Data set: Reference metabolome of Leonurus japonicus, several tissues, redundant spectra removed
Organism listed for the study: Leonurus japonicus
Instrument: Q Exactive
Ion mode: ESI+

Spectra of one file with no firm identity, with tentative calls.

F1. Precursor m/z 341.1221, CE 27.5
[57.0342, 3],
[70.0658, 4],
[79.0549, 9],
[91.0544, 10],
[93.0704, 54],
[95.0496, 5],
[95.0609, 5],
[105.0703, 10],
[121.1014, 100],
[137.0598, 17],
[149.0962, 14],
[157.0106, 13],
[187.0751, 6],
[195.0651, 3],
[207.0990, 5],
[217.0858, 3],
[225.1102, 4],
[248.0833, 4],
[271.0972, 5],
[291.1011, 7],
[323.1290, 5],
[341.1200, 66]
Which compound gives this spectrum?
Fragments with one fitting formula: 149.0962 C10H13O+, 121.1014 C9H13+, 105.0703 C8H9+, 95.0609 C5H7N2+, 93.0704 C7H9+, 91.0544 C7H7+, 79.0549 C6H7+. No formula scored well. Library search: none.

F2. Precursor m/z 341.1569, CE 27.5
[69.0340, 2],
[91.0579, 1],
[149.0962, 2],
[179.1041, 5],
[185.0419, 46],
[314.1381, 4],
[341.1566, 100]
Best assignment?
Ion C15H26NaO7+, likely [M+Na]+ of C15H26O7; structure open.
Annotated peaks: 179.1041 C9H16NaO2+; 185.0419 C6H10NaO5+; 341.1566 precursor

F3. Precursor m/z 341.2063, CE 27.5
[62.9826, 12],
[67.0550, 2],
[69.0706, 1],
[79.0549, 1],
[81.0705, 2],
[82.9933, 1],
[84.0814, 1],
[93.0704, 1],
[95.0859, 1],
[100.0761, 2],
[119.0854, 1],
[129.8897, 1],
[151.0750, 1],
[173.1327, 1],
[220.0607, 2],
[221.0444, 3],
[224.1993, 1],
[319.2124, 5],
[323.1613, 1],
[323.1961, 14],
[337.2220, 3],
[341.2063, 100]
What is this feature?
Precursor loses H2O to 323.1961. Fragments with one fitting formula: 173.1327 C13H17+, 119.0854 C9H11+, 100.0761 C5H10NO+, 95.0859 C7H11+, 93.0704 C7H9+, 84.0814 C5H10N+, 81.0705 C6H9+. No formula scored well. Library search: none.

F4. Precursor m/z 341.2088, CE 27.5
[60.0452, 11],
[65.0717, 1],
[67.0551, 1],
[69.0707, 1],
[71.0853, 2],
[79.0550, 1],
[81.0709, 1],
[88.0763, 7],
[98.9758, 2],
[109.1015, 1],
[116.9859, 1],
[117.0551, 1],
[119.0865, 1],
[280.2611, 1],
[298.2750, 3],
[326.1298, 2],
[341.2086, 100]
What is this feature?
Fragments with one fitting formula: 117.0551 C5H9O3+, 109.1015 C8H13+, 88.0763 C4H10NO+, 71.0853 C5H11+. No formula scored well. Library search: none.

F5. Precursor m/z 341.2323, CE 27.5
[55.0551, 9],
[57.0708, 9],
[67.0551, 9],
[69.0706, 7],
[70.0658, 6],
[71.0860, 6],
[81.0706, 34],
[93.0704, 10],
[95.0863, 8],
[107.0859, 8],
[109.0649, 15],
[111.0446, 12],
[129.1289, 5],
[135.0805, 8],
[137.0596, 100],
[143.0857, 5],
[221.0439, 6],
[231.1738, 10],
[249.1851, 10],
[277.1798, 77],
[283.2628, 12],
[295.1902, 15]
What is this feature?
Ion C19H33O5+, likely [M+H]+ of C19H32O5; structure open.
Annotated peaks: 55.0551 C4H7+; 57.0708 C4H9+; 67.0551 C5H7+; 69.0706 C5H9+; 71.0860 C5H11+; 81.0706 C6H9+; 93.0704 C7H9+; 95.0863 C7H11+; 107.0859 C8H11+; 109.0649 C7H9O+; 111.0446 C6H7O2+; 135.0805 C9H11O+; 137.0596 C8H9O2+; 143.0857 C11H11+; 231.1738 C16H23O+; 249.1851 C16H25O2+ (C3H8O3 lost); 277.1798 C17H25O3+ (C2H8O2 lost); 295.1902 C17H27O4+ (C2H6O lost)

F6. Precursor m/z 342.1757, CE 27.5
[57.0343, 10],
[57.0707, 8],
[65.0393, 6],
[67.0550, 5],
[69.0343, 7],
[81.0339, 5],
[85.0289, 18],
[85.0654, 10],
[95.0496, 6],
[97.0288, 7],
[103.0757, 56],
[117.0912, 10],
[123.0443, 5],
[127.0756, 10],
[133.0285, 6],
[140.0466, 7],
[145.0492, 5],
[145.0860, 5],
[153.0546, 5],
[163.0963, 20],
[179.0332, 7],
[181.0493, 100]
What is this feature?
Best ion formula, uncertain: C13H28NO9+.
Annotated peaks: 57.0343 C3H5O+; 57.0707 C4H9+; 65.0393 C5H5+; 67.0550 C5H7+; 69.0343 C4H5O+; 81.0339 C5H5O+; 85.0289 C4H5O2+; 85.0654 C5H9O+; 95.0496 C6H7O+; 97.0288 C5H5O2+; 103.0757 C5H11O2+; 117.0912 C6H13O2+; 123.0443 C7H7O2+; 127.0756 C7H11O2+; 133.0285 C8H5O2+; 145.0492 C6H9O4+; 145.0860 C7H13O3+; 153.0546 C8H9O3+; 163.0963 C7H15O4+; 179.0332 C9H7O4+; 181.0493 C9H9O4+

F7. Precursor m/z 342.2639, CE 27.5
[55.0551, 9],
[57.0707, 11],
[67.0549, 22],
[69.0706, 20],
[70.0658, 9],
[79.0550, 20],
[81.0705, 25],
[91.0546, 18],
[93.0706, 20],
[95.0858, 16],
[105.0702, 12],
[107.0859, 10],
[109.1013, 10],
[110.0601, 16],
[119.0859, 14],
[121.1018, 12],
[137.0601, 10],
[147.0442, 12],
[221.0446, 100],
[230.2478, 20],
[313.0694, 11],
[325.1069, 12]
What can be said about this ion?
Best ion formula, uncertain: C19H36NO4+.
Annotated peaks: 55.0551 C4H7+; 57.0707 C4H9+; 67.0549 C5H7+; 69.0706 C5H9+; 70.0658 C4H8N+; 79.0550 C6H7+; 81.0705 C6H9+; 91.0546 C7H7+; 93.0706 C7H9+; 95.0858 C7H11+; 105.0702 C8H9+; 107.0859 C8H11+; 109.1013 C8H13+; 110.0601 C6H8NO+; 119.0859 C9H11+; 121.1018 C9H13+; 137.0601 C8H9O2+; 147.0442 C9H7O2+; 230.2478 C14H32NO+

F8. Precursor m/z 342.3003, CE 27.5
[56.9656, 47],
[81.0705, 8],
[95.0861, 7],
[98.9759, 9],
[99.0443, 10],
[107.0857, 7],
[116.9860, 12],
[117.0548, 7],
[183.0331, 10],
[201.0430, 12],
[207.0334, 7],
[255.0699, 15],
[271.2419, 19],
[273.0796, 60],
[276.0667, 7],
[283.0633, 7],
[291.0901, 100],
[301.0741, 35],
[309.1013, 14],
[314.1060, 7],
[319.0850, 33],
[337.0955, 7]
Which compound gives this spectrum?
Best ion formula, uncertain: C20H40NO3+. Much of the strong signal is not assigned to this ion.

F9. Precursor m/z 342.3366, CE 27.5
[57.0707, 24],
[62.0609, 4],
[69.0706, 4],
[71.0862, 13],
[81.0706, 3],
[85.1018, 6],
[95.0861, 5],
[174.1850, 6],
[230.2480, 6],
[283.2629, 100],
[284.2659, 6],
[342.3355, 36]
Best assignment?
Likely hexadecanoylcholine, CCCCCCCCCCCCCCCC(=O)OCC[N+](C)(C)C or a close isomer (C21H44NO2, [M]+).
Annotated peaks: 57.0707 C4H9+; 71.0862 C5H11+; 85.1018 C6H13+; 95.0861 C7H11+; 174.1850 C10H24NO+; 230.2480 C14H32NO+; 283.2629 C18H35O2+ (C3H9N lost); 342.3355 precursor
Structure candidates for C21H44NO2 [M]+, most likely first: 70% hexadecanoylcholine, CCCCCCCCCCCCCCCC(=O)OCC[N+](C)(C)C; 30% not listed

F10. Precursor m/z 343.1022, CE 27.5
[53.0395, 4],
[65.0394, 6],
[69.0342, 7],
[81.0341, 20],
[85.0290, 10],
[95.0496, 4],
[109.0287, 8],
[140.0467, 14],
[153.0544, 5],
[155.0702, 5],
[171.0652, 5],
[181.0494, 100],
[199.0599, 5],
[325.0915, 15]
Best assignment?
[M+H-H2O]+ of C15H20O10; a weak lead is COc1cc(C(=O)OCC2OC(O)C(O)C(O)C2O)cc(OC)c1O or something close to it.
Annotated peaks: 65.0394 C5H5+; 69.0342 C4H5O+; 81.0341 C5H5O+; 85.0290 C4H5O2+; 95.0496 C6H7O+; 109.0287 C6H5O2+; 140.0467 C7H8O3+•; 153.0544 C8H9O3+; 155.0702 C8H11O3+; 171.0652 C8H11O4+; 181.0494 C9H9O4+; 199.0599 C9H11O5+; 325.0915 C15H17O8+ (H2O lost)
Structure candidates for C15H20O10 [M+H-H2O]+, most likely first: 58% COc1cc(C(=O)OCC2OC(O)C(O)C(O)C2O)cc(OC)c1O; 5% Benzoic acid + 1O, 2MeO, O-Hex, COc1cc(C(=O)OC2OC(CO)C(O)C(O)C2O)cc(OC)c1O; 37% not listed

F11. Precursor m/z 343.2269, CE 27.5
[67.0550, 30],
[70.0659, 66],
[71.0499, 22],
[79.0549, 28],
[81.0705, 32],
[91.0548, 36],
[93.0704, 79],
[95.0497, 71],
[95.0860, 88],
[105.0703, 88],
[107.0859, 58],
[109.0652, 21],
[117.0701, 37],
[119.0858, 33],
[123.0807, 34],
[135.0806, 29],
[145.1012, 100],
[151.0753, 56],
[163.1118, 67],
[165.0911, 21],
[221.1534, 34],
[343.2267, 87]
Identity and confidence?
Fragments with one fitting formula: 163.1118 C11H15O+, 145.1012 C11H13+, 135.0806 C9H11O+, 123.0807 C8H11O+, 119.0858 C9H11+, 117.0701 C9H9+, 109.0652 C7H9O+, 107.0859 C8H11+, 105.0703 C8H9+, 95.0860 C7H11+, 95.0497 C6H7O+, 93.0704 C7H9+, 91.0548 C7H7+, 81.0705 C6H9+, 79.0549 C6H7+. Possible markers: 91.0548 (benzyl or tropylium). No formula scored well. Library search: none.

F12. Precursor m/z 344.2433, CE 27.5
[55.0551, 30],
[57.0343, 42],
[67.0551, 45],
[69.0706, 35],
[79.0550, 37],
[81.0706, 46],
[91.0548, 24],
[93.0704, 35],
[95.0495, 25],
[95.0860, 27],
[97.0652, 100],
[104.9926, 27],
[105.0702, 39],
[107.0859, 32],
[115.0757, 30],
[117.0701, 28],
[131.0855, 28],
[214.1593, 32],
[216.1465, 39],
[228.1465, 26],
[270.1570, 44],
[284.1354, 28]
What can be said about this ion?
Best ion formula, uncertain: C18H34NO5+.
Annotated peaks: 55.0551 C4H7+; 57.0343 C3H5O+; 67.0551 C5H7+; 69.0706 C5H9+; 79.0550 C6H7+; 81.0706 C6H9+; 91.0548 C7H7+; 93.0704 C7H9+; 95.0495 C6H7O+; 95.0860 C7H11+; 97.0652 C6H9O+; 105.0702 C8H9+; 107.0859 C8H11+; 115.0757 C6H11O2+; 117.0701 C9H9+; 131.0855 C10H11+; 214.1593 C15H20N+

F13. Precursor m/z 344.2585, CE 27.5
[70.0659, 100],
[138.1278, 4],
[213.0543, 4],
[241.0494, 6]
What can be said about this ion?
Best ion formula, uncertain: C22H34NO2+.
Annotated peaks: 70.0659 C4H8N+
Structure candidates for C22H33NO2 [M+H]+, most likely first: 20% CCCCCc1cc2c(cc1OCCN1CCCC1)OC(C)(C)C=C2; 9% CCCCCc1cc(OCCN2CCCC2)cc2c1C=CC(C)(C)O2; 8% CCCCCc1cc(OCCN2CCCC2)c2c(c1)OC(C)(C)C=C2; 63% not listed

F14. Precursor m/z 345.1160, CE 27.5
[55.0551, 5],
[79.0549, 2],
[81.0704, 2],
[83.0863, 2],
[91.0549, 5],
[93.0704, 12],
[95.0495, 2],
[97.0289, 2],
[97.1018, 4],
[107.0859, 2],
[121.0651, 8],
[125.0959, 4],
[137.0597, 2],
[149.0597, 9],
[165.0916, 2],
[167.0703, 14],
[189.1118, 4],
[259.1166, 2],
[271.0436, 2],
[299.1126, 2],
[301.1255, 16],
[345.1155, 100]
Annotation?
Precursor loses CO2 to 301.1255, C3H2O3 to 259.1166. Ranked ion formulas (unconfirmed): C19H21O4S+ (80% of fragment height). Assuming C19H21O4S+: fragment formulas: 301.1255 C18H21O2S+, 271.0436 C15H11O3S+, 167.0703 C9H11O3+, 165.0916 C10H13O2+, 149.0597 C9H9O2+, 137.0597 C8H9O2+, 125.0959 C8H13O+, 121.0651 C8H9O+, 107.0859 C8H11+, 97.1018 C7H13+, 97.0289 C5H5O2+, 95.0495 C6H7O+, 93.0704 C7H9+, 91.0549 C7H7+, 83.0863 C6H11+, 81.0704 C6H9+, 79.0549 C6H7+, 55.0551 C4H7+. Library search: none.

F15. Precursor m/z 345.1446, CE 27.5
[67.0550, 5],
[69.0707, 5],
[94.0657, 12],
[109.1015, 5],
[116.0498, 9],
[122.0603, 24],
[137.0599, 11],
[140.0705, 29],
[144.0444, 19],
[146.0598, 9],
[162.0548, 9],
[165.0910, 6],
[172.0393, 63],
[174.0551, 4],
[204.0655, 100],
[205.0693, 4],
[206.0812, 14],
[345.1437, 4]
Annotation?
Ranked ion formulas (unconfirmed): C18H21N2O5+ (91% of fragment height). If right, neutral C18H20N2O5, [M+H]+. Assuming C18H21N2O5+: peaks explained: 206.0812 C11H12NO3+, 204.0655 C11H10NO3+, 172.0393 C10H6NO2+, 165.0910 C10H13O2+, 162.0548 C9H8NO2+, 146.0598 C9H8NO+, 144.0444 C9H6NO+, 140.0705 C7H10NO2+, 137.0599 C8H9O2+, 122.0603 C7H8NO+, 116.0498 C8H6N+, 109.1015 C8H13+, 94.0657 C6H8N+, 69.0707 C5H9+, 67.0550 C5H7+. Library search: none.

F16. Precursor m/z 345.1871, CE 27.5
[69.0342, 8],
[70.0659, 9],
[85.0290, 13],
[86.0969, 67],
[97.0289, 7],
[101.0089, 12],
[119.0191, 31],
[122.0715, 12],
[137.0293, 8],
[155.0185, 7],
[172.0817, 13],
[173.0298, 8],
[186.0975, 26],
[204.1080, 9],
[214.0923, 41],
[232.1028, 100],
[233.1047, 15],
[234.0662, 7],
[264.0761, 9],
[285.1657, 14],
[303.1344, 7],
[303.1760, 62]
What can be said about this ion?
Precursor loses C2H2O to 303.1760, C2H4O2 to 285.1657. Fragments with one fitting formula: 122.0715 C6H8N3+, 97.0289 C5H5O2+, 86.0969 C5H12N+, 85.0290 C4H5O2+. Possible markers: 86.0969 (leucine or isoleucine immonium). No formula scored well. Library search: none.

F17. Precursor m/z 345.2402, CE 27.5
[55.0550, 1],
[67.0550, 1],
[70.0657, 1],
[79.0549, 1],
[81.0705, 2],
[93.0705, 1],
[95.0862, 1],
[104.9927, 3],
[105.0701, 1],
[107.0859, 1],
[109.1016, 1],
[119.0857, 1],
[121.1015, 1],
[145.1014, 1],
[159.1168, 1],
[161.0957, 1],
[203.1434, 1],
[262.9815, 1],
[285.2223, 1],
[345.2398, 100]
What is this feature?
Fragments with one fitting formula: 145.1014 C11H13+, 121.1015 C9H13+, 119.0857 C9H11+, 109.1016 C8H13+, 107.0859 C8H11+, 105.0701 C8H9+, 95.0862 C7H11+, 93.0705 C7H9+, 81.0705 C6H9+, 70.0657 C4H8N+. Possible markers: 70.0657 (proline immonium). No formula scored well. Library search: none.

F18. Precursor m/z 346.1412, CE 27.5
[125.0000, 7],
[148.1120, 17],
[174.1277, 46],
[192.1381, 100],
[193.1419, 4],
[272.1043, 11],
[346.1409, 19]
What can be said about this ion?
Fragments with one fitting formula: 174.1277 C12H16N+, 148.1120 C10H14N+. Ranked ion formulas (unconfirmed): C15H25NO6P+ (88% of fragment height). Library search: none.

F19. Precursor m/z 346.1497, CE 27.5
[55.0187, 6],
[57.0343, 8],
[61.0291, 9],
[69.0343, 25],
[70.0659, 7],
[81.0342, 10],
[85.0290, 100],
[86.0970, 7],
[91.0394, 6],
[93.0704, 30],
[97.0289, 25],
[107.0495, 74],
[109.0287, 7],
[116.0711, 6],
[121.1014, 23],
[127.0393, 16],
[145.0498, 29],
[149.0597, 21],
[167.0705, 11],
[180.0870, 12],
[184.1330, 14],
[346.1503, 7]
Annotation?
[M+NH4]+ of C15H20O8; a weak lead is O=C(O)CCc1ccc(OC2OC(CO)C(O)C(O)C2O)cc1 or something close to it. Likely class: Organooxygen compounds.
Annotated peaks: 55.0187 C3H3O+; 57.0343 C3H5O+; 61.0291 C2H5O2+; 69.0343 C4H5O+; 81.0342 C5H5O+; 85.0290 C4H5O2+; 91.0394 C3H7O3+; 93.0704 C7H9+; 97.0289 C5H5O2+; 107.0495 C7H7O+; 109.0287 C6H5O2+; 121.1014 C9H13+; 127.0393 C6H7O3+; 145.0498 C6H9O4+; 149.0597 C9H9O2+; 167.0705 C9H11O3+; 180.0870 C6H14NO5+; 184.1330 C10H18NO2+; 346.1503 precursor
Structure candidates for C15H20O8 [M+NH4]+, most likely first: 61% O=C(O)CCc1ccc(OC2OC(CO)C(O)C(O)C2O)cc1; 4% COC(=O)Cc1ccc(OC2OC(CO)C(O)C(O)C2O)cc1; 35% not listed

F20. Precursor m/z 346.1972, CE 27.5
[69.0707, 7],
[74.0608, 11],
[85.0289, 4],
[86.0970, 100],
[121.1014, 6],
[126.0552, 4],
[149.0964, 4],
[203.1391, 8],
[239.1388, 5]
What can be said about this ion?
Ion C15H28N3O6+, likely [M+H]+ of C15H27N3O6; structure open.
Annotated peaks: 69.0707 C5H9+; 74.0608 C3H8NO+; 85.0289 C4H5O2+; 86.0970 C5H12N+; 121.1014 C9H13+; 203.1391 C9H19N2O3+; 239.1388 C12H19N2O3+

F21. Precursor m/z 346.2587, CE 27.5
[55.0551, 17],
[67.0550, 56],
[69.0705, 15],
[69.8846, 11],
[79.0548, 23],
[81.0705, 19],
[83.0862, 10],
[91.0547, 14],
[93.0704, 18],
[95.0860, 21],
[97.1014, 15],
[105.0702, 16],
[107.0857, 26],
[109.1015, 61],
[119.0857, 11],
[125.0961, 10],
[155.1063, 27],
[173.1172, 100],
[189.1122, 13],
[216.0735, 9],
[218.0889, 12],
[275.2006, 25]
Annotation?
Ion C18H36NO5+, likely [M+NH4]+ of C18H32O5; structure open. Likely class: Fatty Acyls.
Annotated peaks: 55.0551 C4H7+; 67.0550 C5H7+; 69.0705 C5H9+; 79.0548 C6H7+; 81.0705 C6H9+; 83.0862 C6H11+; 91.0547 C7H7+; 93.0704 C7H9+; 95.0860 C7H11+; 97.1014 C7H13+; 105.0702 C8H9+; 107.0857 C8H11+; 109.1015 C8H13+; 119.0857 C9H11+; 125.0961 C8H13O+; 155.1063 C9H15O2+; 173.1172 C9H17O3+; 189.1122 C9H17O4+; 275.2006 C18H27O2+ (H9NO3 lost)

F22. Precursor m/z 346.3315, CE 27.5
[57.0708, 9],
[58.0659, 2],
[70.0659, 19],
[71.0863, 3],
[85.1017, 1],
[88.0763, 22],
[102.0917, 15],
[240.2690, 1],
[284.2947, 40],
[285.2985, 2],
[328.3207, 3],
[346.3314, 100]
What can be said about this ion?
[M+H]+ of C20H43NO3; a weak lead is 2-[2-(2-hydroxyethoxy)ethyl-tetradecylamino]ethanol, CCCCCCCCCCCCCCN(CCO)CCOCCO or something close to it.
Annotated peaks: 57.0708 C4H9+; 58.0659 C3H8N+; 70.0659 C4H8N+; 71.0863 C5H11+; 88.0763 C4H10NO+; 102.0917 C5H12NO+; 284.2947 C18H38NO+ (C2H6O2 lost); 328.3207 C20H42NO2+ (H2O lost); 346.3314 precursor
Structure candidates for C20H43NO3 [M+H]+, most likely first: 54% 2-[2-(2-hydroxyethoxy)ethyl-tetradecylamino]ethanol, CCCCCCCCCCCCCCN(CCO)CCOCCO; 46% not listed
